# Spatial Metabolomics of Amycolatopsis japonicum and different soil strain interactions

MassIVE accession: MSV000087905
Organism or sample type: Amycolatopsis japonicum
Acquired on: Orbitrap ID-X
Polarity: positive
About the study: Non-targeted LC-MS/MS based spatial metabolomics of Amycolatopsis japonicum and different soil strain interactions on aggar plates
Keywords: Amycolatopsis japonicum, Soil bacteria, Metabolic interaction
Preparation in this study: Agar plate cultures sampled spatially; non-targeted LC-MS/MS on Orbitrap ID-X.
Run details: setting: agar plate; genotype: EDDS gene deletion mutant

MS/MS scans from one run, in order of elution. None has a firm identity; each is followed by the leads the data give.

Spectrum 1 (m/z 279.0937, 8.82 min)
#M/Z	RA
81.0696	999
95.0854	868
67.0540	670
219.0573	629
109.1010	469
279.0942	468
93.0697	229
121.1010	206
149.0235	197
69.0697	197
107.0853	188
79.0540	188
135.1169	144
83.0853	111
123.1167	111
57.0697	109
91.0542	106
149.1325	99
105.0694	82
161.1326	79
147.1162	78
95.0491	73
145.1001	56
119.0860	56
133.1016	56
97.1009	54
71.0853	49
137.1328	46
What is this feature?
Composition C18H16OP+; not identified further.

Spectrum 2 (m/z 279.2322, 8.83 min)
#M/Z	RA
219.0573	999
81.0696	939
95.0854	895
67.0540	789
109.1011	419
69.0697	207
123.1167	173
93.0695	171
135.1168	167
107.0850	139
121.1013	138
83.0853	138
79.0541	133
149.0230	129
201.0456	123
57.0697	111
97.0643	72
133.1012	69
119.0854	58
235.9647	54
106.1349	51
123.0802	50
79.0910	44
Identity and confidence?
Composition C18H31O2+; not identified further. Estimated probability 1.00.
Peak formulas, by exact mass: 57.0697 = C4H9+; 67.0540 = C5H7+; 69.0697 = C5H9+; 79.0541 = C6H7+; 81.0696 = C6H9+; 83.0853 = C6H11+; 93.0695 = C7H9+; 95.0854 = C7H11+; 97.0643 = C6H9O+; 107.0850 = C8H11+; 109.1011 = C8H13+; 119.0854 = C9H11+; 121.1013 = C9H13+; 123.0802 = C8H11O+; 123.1167 = C9H15+; 133.1012 = C10H13+; 135.1168 = C10H15+

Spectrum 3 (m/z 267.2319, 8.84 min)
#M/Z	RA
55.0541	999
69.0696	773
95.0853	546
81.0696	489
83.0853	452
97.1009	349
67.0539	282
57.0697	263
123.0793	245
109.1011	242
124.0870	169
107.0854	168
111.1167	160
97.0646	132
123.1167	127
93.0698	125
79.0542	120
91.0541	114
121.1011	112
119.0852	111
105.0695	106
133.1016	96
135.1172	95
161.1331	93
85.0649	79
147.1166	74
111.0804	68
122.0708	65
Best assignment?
Tentatively the lipid FA 16:1;O methyl ester (C17H32O3, [M+H-H2O]+). Estimated probability 0.52.
Peak formulas, by exact mass: 55.0541 = C4H7+; 57.0697 = C4H9+; 67.0539 = C5H7+; 69.0696 = C5H9+; 79.0542 = C6H7+; 81.0696 = C6H9+; 83.0853 = C6H11+; 85.0649 = C5H9O+; 91.0541 = C7H7+; 93.0698 = C7H9+; 95.0853 = C7H11+; 97.0646 = C6H9O+; 97.1009 = C7H13+; 105.0695 = C8H9+; 107.0854 = C8H11+; 109.1011 = C8H13+; 111.0804 = C7H11O+; 111.1167 = C8H15+; 119.0852 = C9H11+; 121.1011 = C9H13+; 123.1167 = C9H15+; 133.1016 = C10H13+; 135.1172 = C10H15+

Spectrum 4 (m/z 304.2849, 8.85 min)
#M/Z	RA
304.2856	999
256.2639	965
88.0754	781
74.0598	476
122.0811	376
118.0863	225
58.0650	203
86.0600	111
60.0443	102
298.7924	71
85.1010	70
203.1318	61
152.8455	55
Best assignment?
Tentatively N,N-bis(2-hydroxyethyl)tridecan-1-amine oxide, CCCCCCCCCCCCC[N+]([O-])(CCO)CCO or a related isomer (C17H37NO3, [M+H]+). Likely class: Organonitrogen compounds. Estimated probability 0.54.
Peak formulas, by exact mass: 58.0650 = C3H8N+; 60.0443 = C2H6NO+; 74.0598 = C3H8NO+; 85.1010 = C6H13+; 86.0600 = C4H8NO+; 88.0754 = C4H10NO+; 118.0863 = C5H12NO2+; 122.0811 = C4H12NO3+; 256.2639 = C16H34NO+ loss of CH4O2; 304.2856 = C17H38NO3+ precursor
Structure candidates for C17H37NO3 [M+H]+, most likely first: N,N-bis(2-hydroxyethyl)tridecan-1-amine oxide, CCCCCCCCCCCCC[N+]([O-])(CCO)CCO 54%; something else 46%

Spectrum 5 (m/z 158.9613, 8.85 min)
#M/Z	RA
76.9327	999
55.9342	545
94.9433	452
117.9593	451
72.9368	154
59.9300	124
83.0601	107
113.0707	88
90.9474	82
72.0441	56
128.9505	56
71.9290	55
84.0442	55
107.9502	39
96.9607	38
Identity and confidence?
Reads as inorganic or metal-containing ion. Estimated probability 0.80.

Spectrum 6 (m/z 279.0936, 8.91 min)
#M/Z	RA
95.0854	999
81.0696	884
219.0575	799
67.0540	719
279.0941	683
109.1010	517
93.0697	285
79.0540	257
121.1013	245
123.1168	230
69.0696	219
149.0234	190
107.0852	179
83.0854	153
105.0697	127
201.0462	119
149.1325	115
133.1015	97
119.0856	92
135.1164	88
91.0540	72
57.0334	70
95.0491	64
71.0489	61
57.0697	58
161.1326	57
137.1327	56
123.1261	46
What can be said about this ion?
Composition C18H16OP+; not identified further.

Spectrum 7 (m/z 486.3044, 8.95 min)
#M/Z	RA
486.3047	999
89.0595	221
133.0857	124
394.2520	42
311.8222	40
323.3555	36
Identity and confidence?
C23H45NNaO8+; most likely C23H45NO8 as [M+Na]+. No structure assigned. Likely class: Organooxygen compounds. Another ion of the same compound would help confirm this. Estimated probability 0.88.
Peak formulas, by exact mass: 89.0595 = C4H9O2+; 133.0857 = C6H13O3+; 486.3047 = C23H45NNaO8+ precursor

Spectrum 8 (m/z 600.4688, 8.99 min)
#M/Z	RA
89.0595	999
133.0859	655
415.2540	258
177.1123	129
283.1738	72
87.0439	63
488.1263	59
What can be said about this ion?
Likely Polidocanol, CCCCCCCCCCCCOCCOCCOCCOCCOCCOCCOCCOCCOCCO or a close isomer (C30H62O10, [M+NH4]+). Estimated probability 0.86.
Peak formulas, by exact mass: 87.0439 = C4H7O2+; 89.0595 = C4H9O2+; 133.0859 = C6H13O3+; 177.1123 = C8H17O4+; 283.1738 = C12H27O7+; 415.2540 = C18H39O10+
Structure candidates for C30H62O10 [M+NH4]+, most likely first: Polidocanol, CCCCCCCCCCCCOCCOCCOCCOCCOCCOCCOCCOCCOCCO 86%; something else 14%

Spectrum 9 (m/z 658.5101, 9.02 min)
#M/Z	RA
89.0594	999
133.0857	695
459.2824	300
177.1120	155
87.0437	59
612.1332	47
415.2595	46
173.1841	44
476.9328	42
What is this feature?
C33H72NO11+; most likely C33H68O11 as [M+NH4]+. No structure assigned. Estimated probability 0.78.
Peak formulas, by exact mass: 87.0437 = C4H7O2+; 89.0594 = C4H9O2+; 133.0857 = C6H13O3+; 177.1120 = C8H17O4+
Structure candidates for C33H68O11 [M+NH4]+, most likely first: C13-Alcohol-10-ethoxylate, CCCCCCCCCCCCCOCCOCCOCCOCCOCCOCCOCCOCCOCCOCCO 23%; CCCCCCCCCCCC(C)OCCOCCOCCOCCOCCOCCOCCOCCOCCOCCO 20%; CC(C)CCCCCCCCCCOCCOCCOCCOCCOCCOCCOCCOCCOCCOCCO 5%; something else 52%

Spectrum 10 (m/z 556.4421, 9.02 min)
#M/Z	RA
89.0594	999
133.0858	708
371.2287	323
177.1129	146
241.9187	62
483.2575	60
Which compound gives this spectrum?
Likely Octaethylene glycol monododecyl ether, CCCCCCCCCCCCOCCOCCOCCOCCOCCOCCOCCOCCO or a close isomer (C28H58O9, [M+NH4]+). Estimated probability 0.75.
Peak formulas, by exact mass: 89.0594 = C4H9O2+; 133.0858 = C6H13O3+; 177.1129 = C8H17O4+; 371.2287 = C16H35O9+
Structure candidates for C28H58O9 [M+NH4]+, most likely first: Octaethylene glycol monododecyl ether, CCCCCCCCCCCCOCCOCCOCCOCCOCCOCCOCCOCCO 75%; something else 25%

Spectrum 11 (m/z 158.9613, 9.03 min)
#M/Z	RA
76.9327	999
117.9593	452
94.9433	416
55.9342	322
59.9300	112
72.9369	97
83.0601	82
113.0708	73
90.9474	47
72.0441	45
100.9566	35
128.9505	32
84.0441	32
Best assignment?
Reads as inorganic or metal-containing ion. Estimated probability 0.80.

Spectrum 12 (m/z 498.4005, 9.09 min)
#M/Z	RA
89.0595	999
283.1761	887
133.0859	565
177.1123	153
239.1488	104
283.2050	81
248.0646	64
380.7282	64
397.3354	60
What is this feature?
Best ion formula, uncertain: C25H56NO8+. Estimated probability 0.67.
Peak formulas, by exact mass: 89.0595 = C4H9O2+; 133.0859 = C6H13O3+; 177.1123 = C8H17O4+; 239.1488 = C10H23O6+
Structure candidates for C25H52O8 [M+NH4]+, most likely first: OCCCCCCCCCCCCCOCCOCCOCCOCCOCCOCCO (in silico) 9%; CCCCCCCCCCCC(O)COCCOCCOCCOCCOCCOCCO (in silico) 3%; something else 88%

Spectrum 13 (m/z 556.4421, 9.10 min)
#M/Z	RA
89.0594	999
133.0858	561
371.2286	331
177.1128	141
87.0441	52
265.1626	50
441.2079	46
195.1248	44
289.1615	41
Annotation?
Likely Octaethylene glycol monododecyl ether, CCCCCCCCCCCCOCCOCCOCCOCCOCCOCCOCCOCCO or a close isomer (C28H58O9, [M+NH4]+). Estimated probability 0.74.
Peak formulas, by exact mass: 87.0441 = C4H7O2+; 89.0594 = C4H9O2+; 133.0858 = C6H13O3+; 177.1128 = C8H17O4+; 371.2286 = C16H35O9+
Structure candidates for C28H58O9 [M+NH4]+, most likely first: Octaethylene glycol monododecyl ether, CCCCCCCCCCCCOCCOCCOCCOCCOCCOCCOCCOCCO 74%; something else 26%

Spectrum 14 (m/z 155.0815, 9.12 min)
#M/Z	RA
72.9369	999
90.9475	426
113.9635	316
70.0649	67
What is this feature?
Best ion formula, uncertain: C7H11N2O2+. Much of the strong signal is not assigned to this ion.

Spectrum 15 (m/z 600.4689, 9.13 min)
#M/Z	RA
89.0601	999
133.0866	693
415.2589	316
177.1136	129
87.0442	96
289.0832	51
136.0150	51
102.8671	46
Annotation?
Tentatively Polidocanol, CCCCCCCCCCCCOCCOCCOCCOCCOCCOCCOCCOCCOCCO or a related isomer (C30H62O10, [M+NH4]+). A better scan would help confirm this. Estimated probability 0.68.
Peak formulas, by exact mass: 87.0442 = C4H7O2+; 89.0601 = C4H9O2+; 133.0866 = C6H13O3+
Structure candidates for C30H62O10 [M+NH4]+, most likely first: Polidocanol, CCCCCCCCCCCCOCCOCCOCCOCCOCCOCCOCCOCCOCCO 68%; something else 32%
